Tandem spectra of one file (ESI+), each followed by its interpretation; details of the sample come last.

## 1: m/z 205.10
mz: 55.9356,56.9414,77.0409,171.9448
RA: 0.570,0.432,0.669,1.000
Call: Likely inorganic or metal-containing ion. This scan alone may not settle the call. Estimated probability 0.78. It comes off at 100 s.

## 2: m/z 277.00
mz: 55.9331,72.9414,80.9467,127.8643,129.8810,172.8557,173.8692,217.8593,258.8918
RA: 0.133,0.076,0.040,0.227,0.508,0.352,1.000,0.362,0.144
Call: Likely inorganic or metal-containing ion. Estimated probability 0.80. It comes off at 100 s.

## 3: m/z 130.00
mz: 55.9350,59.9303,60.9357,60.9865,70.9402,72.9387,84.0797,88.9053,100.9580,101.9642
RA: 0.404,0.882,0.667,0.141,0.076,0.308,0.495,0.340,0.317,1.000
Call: Likely inorganic or metal-containing ion. Estimated probability 0.80. It comes off at 100 s.

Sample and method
Mass spectrometer: ABI Sciex 5600 TripleTOF
Run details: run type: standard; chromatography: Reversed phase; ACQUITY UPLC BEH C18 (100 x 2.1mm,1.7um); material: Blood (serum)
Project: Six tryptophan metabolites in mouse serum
